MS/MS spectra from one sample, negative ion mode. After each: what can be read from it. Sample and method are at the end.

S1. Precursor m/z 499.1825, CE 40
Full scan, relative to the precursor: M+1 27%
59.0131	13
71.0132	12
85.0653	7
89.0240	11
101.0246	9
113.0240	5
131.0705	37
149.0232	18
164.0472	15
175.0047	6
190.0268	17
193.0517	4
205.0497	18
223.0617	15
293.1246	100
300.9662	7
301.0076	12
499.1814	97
No formula scored well. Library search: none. It comes off at 341 s.

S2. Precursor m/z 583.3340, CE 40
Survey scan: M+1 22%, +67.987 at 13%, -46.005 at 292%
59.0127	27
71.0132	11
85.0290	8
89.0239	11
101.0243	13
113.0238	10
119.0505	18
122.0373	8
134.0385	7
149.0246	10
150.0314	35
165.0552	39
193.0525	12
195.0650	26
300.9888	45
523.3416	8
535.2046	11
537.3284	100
Composition C27H51O13-; not identified further. It comes off at 341 s.

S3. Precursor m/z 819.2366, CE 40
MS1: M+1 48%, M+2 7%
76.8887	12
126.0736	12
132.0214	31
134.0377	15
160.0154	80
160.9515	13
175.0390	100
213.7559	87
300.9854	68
C38H43O20-; most likely C38H44O20 as [M-H]-. No structure assigned. It comes off at 341 s.
Annotated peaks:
175.0390: C10H7O3-
Structure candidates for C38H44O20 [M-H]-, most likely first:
COc1cc(C=CC(=O)OCC2OC(COC(C)=O)(OC3OC(COC(C)=O)C(O)C(O)C3OC(C)=O)C(OC(=O)C=Cc3ccc(O)c(OC)c3)C2O)ccc1O 0.08
Smiglaside C (Not validated), COc1cc(C=CC(=O)OCC2OC(CO)(OC3OC(COC(C)=O)C(OC(C)=O)C(O)C3OC(C)=O)C(OC(=O)C=Cc3ccc(O)c(OC)c3)C2O)ccc1O 0.05
COc1cc(C=CC(=O)OCC2OC(CO)(OC3OC(COC(C)=O)C(O)C(OC(C)=O)C3OC(C)=O)C(OC(=O)C=Cc3ccc(O)c(OC)c3)C2O)ccc1O (in silico) 0.04
other 0.83

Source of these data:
Source: Triticum aestivum
Mass spectrometer: Thermo Q Exactive HF-X Orbitrap
Study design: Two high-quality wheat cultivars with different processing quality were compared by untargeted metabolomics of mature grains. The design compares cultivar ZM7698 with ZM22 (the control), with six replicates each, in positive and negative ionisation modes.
Preparation in this study: Grains (100 mg) ground in liquid nitrogen, extracted with 80% methanol, diluted to 53% methanol. Hypersil Gold C18 column, 12-min gradient, Q Exactive HF-X, positive and negative polarity.
Material: grain
Method: negative polarity, C18
Extract: 80% methanol
Strain: Zhoumai 22
Data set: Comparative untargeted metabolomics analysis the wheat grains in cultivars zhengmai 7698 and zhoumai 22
